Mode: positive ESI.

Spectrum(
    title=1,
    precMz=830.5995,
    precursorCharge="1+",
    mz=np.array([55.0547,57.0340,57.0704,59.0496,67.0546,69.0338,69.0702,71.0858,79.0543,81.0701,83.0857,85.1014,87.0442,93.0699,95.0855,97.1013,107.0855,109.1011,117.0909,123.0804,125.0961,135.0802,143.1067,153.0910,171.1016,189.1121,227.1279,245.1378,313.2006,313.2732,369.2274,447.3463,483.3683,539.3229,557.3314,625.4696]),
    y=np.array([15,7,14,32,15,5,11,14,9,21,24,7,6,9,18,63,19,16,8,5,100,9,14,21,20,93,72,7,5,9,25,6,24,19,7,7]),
    assignment=["C4H7+","C3H5O+","C4H9+","C3H7O+","C5H7+","C4H5O+","C5H9+","C5H11+","C6H7+","C6H9+","C6H11+","C6H13+","C4H7O2+","C7H9+","C7H11+","C7H13+","C8H11+","C8H13+","C6H13O2+","","","C9H11O+","C8H15O2+","C9H13O2+","C9H15O3+","C9H17O4+","C12H19O4+","C12H21O5+","C17H29O5+","C19H37O3+","C20H33O6+","C28H47O4+","C28H51O6+","","C29H49O10+","C36H65O8+"]
)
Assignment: Ion formula probably C45H84NO12+. Confidence 0.56. Elutes at 368 s.

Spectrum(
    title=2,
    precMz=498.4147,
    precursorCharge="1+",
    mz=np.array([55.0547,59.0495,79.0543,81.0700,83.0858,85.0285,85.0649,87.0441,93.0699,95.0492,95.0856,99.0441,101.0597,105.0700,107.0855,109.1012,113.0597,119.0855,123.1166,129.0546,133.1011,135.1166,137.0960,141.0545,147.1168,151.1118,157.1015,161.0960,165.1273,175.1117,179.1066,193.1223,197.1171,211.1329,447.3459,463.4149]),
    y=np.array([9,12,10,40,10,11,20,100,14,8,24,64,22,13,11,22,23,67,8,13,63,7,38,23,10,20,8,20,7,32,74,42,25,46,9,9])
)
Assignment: Ranked ion formulas (unconfirmed): C29H56NO5+ (score 0.80, explains 100%). If C29H56NO5+: fragments: 211.1329 C12H19O3+, 197.1171 C11H17O3+, 193.1223 C12H17O2+, 179.1066 C11H15O2+, 175.1117 C12H15O+, 165.1273 C11H17O+, 161.0960 C11H13O+, 157.1015 C12H13+, 151.1118 C10H15O+, 147.1168 C11H15+, 141.0545 C7H9O3+, 137.0960 C9H13O+, 135.1166 C10H15+, 129.0546 C6H9O3+, 123.1166 C9H15+, 119.0855 C9H11+, 113.0597 C6H9O2+, 109.1012 C8H13+, 107.0855 C8H11+, 105.0700 C8H9+, 101.0597 C5H9O2+, 99.0441 C5H7O2+, 95.0856 C7H11+, 95.0492 C6H7O+, 93.0699 C7H9+, 87.0441 C4H7O2+, 85.0649 C5H9O+, 85.0285 C4H5O2+, 83.0858 C6H11+, 81.0700 C6H9+, 79.0543 C6H7+, 59.0495 C3H7O+, 55.0547 C4H7+. Elutes at 368 s.

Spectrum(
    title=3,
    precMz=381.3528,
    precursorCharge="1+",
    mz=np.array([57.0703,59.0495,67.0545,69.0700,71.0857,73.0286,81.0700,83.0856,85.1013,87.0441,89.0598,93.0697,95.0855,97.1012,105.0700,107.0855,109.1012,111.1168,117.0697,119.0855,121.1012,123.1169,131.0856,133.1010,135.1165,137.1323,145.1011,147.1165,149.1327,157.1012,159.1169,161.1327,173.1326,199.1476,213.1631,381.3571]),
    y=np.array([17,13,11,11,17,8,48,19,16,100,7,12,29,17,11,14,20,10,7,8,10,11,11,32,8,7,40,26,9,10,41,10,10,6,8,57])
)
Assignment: Fragments with one fitting formula: 173.1326 C13H17+, 161.1327 C12H17+, 159.1169 C12H15+, 157.1012 C12H13+, 149.1327 C11H17+, 147.1165 C11H15+, 145.1011 C11H13+, 137.1323 C10H17+, 135.1165 C10H15+, 131.0856 C10H11+, 123.1169 C9H15+, 119.0855 C9H11+, 117.0697 C9H9+, 111.1168 C8H15+, 109.1012 C8H13+, 107.0855 C8H11+, 105.0700 C8H9+, 97.1012 C7H13+, 95.0855 C7H11+, 93.0697 C7H9+, 89.0598 C4H9O2+, 87.0441 C4H7O2+, 85.1013 C6H13+, 83.0856 C6H11+, 81.0700 C6H9+, 73.0286 C3H5O2+, 71.0857 C5H11+, 69.0700 C5H9+, 67.0545 C5H7+, 59.0495 C3H7O+, 57.0703 C4H9+. Elutes at 368 s.

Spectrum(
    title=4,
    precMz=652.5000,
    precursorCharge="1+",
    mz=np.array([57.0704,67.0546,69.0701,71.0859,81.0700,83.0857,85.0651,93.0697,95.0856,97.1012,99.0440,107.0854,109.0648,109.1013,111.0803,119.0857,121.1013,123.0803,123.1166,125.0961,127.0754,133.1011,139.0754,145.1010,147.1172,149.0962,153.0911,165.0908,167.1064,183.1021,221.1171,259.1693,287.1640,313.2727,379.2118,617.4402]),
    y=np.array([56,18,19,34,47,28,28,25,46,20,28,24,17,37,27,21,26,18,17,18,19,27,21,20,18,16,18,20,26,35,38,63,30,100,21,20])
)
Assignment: Ranked ion formulas (unconfirmed): C34H70NO10+ (score 0.21, explains 100%). Fragments with one fitting formula: 147.1172 C11H15+, 145.1010 C11H13+, 123.1166 C9H15+, 119.0857 C9H11+, 109.1013 C8H13+, 107.0854 C8H11+, 97.1012 C7H13+, 95.0856 C7H11+, 93.0697 C7H9+, 85.0651 C5H9O+, 83.0857 C6H11+, 81.0700 C6H9+, 71.0859 C5H11+, 69.0701 C5H9+, 67.0546 C5H7+, 57.0704 C4H9+. Elutes at 369 s.

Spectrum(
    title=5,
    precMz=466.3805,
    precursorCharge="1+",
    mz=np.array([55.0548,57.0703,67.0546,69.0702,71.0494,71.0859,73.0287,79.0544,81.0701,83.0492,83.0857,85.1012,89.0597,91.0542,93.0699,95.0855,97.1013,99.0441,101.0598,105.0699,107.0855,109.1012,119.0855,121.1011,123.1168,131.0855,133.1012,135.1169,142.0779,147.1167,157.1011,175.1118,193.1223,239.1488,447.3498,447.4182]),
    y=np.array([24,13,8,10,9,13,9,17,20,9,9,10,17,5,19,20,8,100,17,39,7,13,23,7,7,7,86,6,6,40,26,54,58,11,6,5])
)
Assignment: Fragments with one fitting formula: 157.1011 C12H13+, 147.1167 C11H15+, 135.1169 C10H15+, 131.0855 C10H11+, 123.1168 C9H15+, 119.0855 C9H11+, 109.1012 C8H13+, 107.0855 C8H11+, 105.0699 C8H9+, 97.1013 C7H13+, 95.0855 C7H11+, 93.0699 C7H9+, 91.0542 C7H7+, 89.0597 C4H9O2+, 85.1012 C6H13+, 83.0857 C6H11+, 81.0701 C6H9+, 79.0544 C6H7+, 73.0287 C3H5O2+, 71.0859 C5H11+, 71.0494 C4H7O+, 69.0702 C5H9+, 67.0546 C5H7+, 57.0703 C4H9+, 55.0548 C4H7+. Elutes at 369 s.

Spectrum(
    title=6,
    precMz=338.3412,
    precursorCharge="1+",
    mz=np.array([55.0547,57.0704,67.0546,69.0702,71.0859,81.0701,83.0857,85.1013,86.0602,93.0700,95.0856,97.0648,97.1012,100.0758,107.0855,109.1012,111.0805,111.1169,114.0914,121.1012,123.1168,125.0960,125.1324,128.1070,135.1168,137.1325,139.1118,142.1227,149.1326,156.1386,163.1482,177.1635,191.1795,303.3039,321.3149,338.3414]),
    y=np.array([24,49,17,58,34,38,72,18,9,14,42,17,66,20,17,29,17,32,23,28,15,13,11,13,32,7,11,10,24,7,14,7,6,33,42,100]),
    assignment=["C4H7+","C4H9+","C5H7+","C5H9+","C5H11+","C6H9+","C6H11+","C6H13+","C4H8NO+","C7H9+","C7H11+","C6H9O+","C7H13+","C5H10NO+","C8H11+","C8H13+","C7H11O+","C8H15+","C6H12NO+","","C9H15+","","C9H17+","C7H14NO+","C10H15+","C10H17+","C9H15O+ (loss of C13H29N)","C8H16NO+ (loss of C14H28)","C11H17+ (loss of C11H27NO)","C9H18NO+ (loss of C13H26)","C12H19+ (loss of C10H25NO)","C13H21+ (loss of C9H23NO)","","C22H39+ (loss of H2O + NH3)","C22H41O+ (loss of NH3)","precursor"]
)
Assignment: Ion C22H44NO+, likely [M+H]+ of C22H43NO; structure open. Likely class: Fatty Acyls. Confidence 0.95. Elutes at 370 s.

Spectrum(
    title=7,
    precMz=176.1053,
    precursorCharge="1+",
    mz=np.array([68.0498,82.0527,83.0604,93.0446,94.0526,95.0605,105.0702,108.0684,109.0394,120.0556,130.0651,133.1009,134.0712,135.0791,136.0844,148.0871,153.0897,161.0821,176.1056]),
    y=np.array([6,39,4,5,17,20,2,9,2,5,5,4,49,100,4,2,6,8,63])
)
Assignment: Fragments with one fitting formula: 68.0498 C4H6N+. Elutes at 370 s.

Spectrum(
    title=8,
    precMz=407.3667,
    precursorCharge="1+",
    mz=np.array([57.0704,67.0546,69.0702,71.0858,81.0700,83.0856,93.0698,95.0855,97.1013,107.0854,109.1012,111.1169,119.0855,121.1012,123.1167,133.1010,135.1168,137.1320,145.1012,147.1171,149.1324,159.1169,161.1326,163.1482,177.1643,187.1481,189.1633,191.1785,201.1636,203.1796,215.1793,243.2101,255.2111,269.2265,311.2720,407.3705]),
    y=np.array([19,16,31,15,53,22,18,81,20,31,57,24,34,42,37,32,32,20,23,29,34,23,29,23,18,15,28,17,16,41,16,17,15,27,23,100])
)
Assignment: Ranked ion formulas (unconfirmed): C30H47+ (score 0.84, explains 100%). If C30H47+: main product ions: 311.2720 C23H35+, 269.2265 C20H29+, 255.2111 C19H27+, 243.2101 C18H27+, 215.1793 C16H23+, 203.1796 C15H23+, 201.1636 C15H21+, 191.1785 C14H23+, 189.1633 C14H21+, 187.1481 C14H19+, 177.1643 C13H21+, 163.1482 C12H19+, 161.1326 C12H17+, 159.1169 C12H15+, 149.1324 C11H17+, 147.1171 C11H15+, 145.1012 C11H13+, 137.1320 C10H17+, 135.1168 C10H15+, 123.1167 C9H15+, 119.0855 C9H11+, 111.1169 C8H15+, 109.1012 C8H13+, 107.0854 C8H11+, 97.1013 C7H13+, 95.0855 C7H11+, 93.0698 C7H9+, 83.0856 C6H11+, 81.0700 C6H9+, 71.0858 C5H11+, 69.0702 C5H9+, 67.0546 C5H7+, 57.0704 C4H9+. Elutes at 371 s.

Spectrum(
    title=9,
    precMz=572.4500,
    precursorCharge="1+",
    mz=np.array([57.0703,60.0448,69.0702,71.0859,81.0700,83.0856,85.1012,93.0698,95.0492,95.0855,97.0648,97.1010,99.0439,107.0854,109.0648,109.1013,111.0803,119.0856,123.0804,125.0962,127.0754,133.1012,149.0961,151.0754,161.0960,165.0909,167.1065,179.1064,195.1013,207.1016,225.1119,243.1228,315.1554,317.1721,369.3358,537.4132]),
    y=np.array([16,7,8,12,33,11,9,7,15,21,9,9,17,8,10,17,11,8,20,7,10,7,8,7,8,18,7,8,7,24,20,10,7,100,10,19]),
    assignment=["C4H9+","","C5H9+","C5H11+","C6H9+","C6H11+","C6H13+","C7H9+","C6H7O+","C7H11+","C6H9O+","C7H13+","C5H7O2+","C8H11+","C7H9O+","C8H13+","C7H11O+","C9H11+","","","C7H11O2+","","C10H13O+","C9H11O2+","C11H13O+","C10H13O2+","C10H15O2+","C11H15O2+","C11H15O3+","C12H15O3+","C12H17O4+","C12H19O5+","","","C23H45O3+","C32H57O6+ (loss of H2O + NH3)"]
)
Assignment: Ion C32H62NO7+, likely [M+NH4]+ of C32H58O7; structure open. Likely class: Glycerolipids. This scan alone may not settle the call. Confidence 0.86. Elutes at 372 s.

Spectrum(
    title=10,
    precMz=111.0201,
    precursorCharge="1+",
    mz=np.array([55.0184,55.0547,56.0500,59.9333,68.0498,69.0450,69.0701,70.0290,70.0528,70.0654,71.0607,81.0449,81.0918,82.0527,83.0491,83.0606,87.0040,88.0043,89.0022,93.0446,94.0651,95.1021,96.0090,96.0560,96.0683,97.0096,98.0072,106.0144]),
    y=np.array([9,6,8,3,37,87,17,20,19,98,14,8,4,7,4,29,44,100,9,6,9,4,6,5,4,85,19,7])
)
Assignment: Fragments with one fitting formula: 96.0090 C4H2NO2+, 55.0184 C3H3O+. Elutes at 372 s.

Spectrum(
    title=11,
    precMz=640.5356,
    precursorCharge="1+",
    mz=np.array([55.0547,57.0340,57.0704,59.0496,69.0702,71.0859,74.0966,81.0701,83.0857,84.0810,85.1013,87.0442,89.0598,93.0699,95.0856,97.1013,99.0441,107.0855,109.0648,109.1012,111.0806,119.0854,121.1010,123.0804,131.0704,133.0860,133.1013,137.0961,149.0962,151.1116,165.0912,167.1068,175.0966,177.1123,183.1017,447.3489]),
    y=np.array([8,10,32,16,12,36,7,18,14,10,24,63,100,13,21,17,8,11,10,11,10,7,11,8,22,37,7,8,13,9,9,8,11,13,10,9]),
    assignment=["C4H7+","C3H5O+","C4H9+","C3H7O+","C5H9+","C5H11+","","C6H9+","C6H11+","","C6H13+","C4H7O2+","","C7H9+","C7H11+","C7H13+","C5H7O2+","C8H11+","C7H9O+","C8H13+","C7H11O+","C9H11+","","","C6H11O3+","","","C9H13O+","C10H13O+","C10H15O+","C10H13O2+","C10H15O2+","C8H15O4+","","C10H15O3+",""]
)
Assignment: Ion C34H74NO9+, likely [M+NH4]+ of C34H70O9; structure open. This scan alone may not settle the call. Confidence 0.81. Elutes at 373 s.
Structure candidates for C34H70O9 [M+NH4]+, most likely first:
CCCCCCCCCCCCOCC(C)OCC(C)OCC(C)OCC(C)OCC(C)OCC(C)OCCOCCO, p=11%
CCCCCCCCCCOCC(C)OCC(C)OCC(C)OCC(C)OCC(C)OCC(C)OCC(C)OCC(C)O (in silico), p=4%
CCCCCCCCCCCCCOCC(C)OCC(C)OCC(C)OCC(C)OCC(C)OCCOCCOCCO, p=4%
none of these, p=81%

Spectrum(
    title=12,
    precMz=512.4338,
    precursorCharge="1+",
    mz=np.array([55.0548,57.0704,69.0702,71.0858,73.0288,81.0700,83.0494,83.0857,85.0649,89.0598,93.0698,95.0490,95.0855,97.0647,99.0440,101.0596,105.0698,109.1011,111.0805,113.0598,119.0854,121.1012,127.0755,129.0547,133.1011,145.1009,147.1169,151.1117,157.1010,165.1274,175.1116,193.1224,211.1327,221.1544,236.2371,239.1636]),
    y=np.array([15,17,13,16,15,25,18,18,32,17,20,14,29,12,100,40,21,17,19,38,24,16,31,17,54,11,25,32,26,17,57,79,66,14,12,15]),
    assignment=["C4H7+","C4H9+","C5H9+","C5H11+","C3H5O2+","C6H9+","C5H7O+","C6H11+","C5H9O+","","C7H9+","C6H7O+","C7H11+","C6H9O+","C5H7O2+","C5H9O2+","C8H9+","C8H13+","C7H11O+","C6H9O2+","C9H11+","","C7H11O2+","C6H9O3+","","C11H13+","C11H15+","C10H15O+","C12H13+","C11H17O+","C12H15O+","C12H17O2+","C12H19O3+","C14H21O2+","C16H30N+","C14H23O3+"]
)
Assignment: Ion C30H58NO5+, likely [M+NH4]+ of C30H54O5; structure open. Confidence 0.75. Elutes at 373 s.

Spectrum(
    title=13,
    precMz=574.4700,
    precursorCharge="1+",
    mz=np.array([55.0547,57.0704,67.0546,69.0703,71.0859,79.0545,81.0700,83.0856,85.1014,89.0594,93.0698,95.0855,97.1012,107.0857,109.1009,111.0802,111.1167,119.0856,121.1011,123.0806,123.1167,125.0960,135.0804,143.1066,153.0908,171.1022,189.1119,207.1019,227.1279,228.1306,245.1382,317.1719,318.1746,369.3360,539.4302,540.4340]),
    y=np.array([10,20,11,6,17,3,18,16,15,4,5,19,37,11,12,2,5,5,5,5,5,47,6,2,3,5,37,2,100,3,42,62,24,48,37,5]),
    assignment=["C4H7+","C4H9+","C5H7+","C5H9+","C5H11+","","C6H9+","C6H11+","C6H13+","","C7H9+","C7H11+","C7H13+","C8H11+","C8H13+","","C8H15+","C9H11+","","","C9H15+","","C9H11O+","","","C9H15O3+","C9H17O4+","","C12H19O4+","","C12H21O5+","","","C23H45O3+","C32H59O6+ (loss of H2O + NH3)",""]
)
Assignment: Ion formula probably C32H64NO7+. Elutes at 373 s.

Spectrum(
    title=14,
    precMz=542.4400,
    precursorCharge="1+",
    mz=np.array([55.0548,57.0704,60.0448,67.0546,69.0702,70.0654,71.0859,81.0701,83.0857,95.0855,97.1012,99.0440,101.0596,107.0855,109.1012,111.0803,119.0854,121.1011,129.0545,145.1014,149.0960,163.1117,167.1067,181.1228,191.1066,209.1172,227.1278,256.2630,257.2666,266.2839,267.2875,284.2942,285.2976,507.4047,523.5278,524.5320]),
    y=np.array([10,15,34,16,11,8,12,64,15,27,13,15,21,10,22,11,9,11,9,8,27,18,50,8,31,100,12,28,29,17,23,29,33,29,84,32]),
    assignment=["C4H7+","C4H9+","","C5H7+","C5H9+","","C5H11+","C6H9+","C6H11+","C7H11+","C7H13+","C5H7O2+","C5H9O2+","C8H11+","C8H13+","C7H11O+","C9H11+","","C6H9O3+","C11H13+","C10H13O+","C11H15O+","C10H15O2+","C11H17O2+","C12H15O2+","C12H17O3+","C12H19O4+","C16H34NO+","","C18H36N+","","C18H38NO+","","C31H55O5+ (loss of H2O + NH3)","",""]
)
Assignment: Ion formula probably C31H60NO6+. This scan alone may not settle the call. Confidence 0.81. Elutes at 374 s.

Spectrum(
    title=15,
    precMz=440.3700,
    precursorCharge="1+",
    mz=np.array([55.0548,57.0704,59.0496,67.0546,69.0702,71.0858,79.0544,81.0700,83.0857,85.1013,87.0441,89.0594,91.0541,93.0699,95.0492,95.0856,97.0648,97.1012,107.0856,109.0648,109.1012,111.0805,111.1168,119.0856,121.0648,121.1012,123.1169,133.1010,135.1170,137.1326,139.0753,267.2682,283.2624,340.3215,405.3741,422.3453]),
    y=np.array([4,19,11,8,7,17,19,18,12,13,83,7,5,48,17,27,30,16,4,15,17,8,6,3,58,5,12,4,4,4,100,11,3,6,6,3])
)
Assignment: Fragments with one fitting formula: 123.1169 C9H15+, 111.1168 C8H15+, 109.1012 C8H13+, 97.1012 C7H13+, 95.0856 C7H11+, 93.0699 C7H9+, 91.0541 C7H7+, 89.0594 C4H9O2+, 87.0441 C4H7O2+, 85.1013 C6H13+, 83.0857 C6H11+, 81.0700 C6H9+, 79.0544 C6H7+, 71.0858 C5H11+, 69.0702 C5H9+, 67.0546 C5H7+, 59.0496 C3H7O+, 57.0704 C4H9+. Elutes at 374 s.

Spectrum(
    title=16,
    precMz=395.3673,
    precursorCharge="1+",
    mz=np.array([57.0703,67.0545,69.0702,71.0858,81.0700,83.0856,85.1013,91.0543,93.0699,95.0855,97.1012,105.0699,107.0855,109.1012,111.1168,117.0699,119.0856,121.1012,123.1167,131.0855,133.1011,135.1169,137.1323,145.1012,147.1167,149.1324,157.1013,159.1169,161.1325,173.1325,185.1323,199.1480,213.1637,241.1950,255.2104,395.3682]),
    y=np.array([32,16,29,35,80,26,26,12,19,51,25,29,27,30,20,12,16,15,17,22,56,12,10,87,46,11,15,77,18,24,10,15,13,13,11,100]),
    assignment=["C4H9+","C5H7+","C5H9+","C5H11+","C6H9+","C6H11+","C6H13+","C7H7+","C7H9+","C7H11+","C7H13+","C8H9+","C8H11+","C8H13+","C8H15+","C9H9+","C9H11+","","C9H15+","C10H11+","","C10H15+","C10H17+","C11H13+","C11H15+","C11H17+","C12H13+","C12H15+","C12H17+","C13H17+","C14H17+","C15H19+ (loss of C14H28)","C16H21+ (loss of C13H26)","C18H25+ (loss of C11H22)","C19H27+ (loss of C10H20)","precursor"]
)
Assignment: Ion C29H47+, likely [M+H-2H2O]+ of C29H50O2; structure open. Likely class: Steroids and steroid derivatives. Confidence 0.86. Elutes at 375 s.

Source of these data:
Species: Homo sapiens
Mass spectrometer: Q Exactive
Preparation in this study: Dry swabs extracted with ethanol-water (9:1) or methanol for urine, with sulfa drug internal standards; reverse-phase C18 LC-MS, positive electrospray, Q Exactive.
Material: anal region
Clinical group: healthy
Extract: ethanol-water (9:1)
Method: C18 positive ESI, Q Exactive
Title: Amerindians UrbanizationGradient
Tags: feces, urine, skin, urban
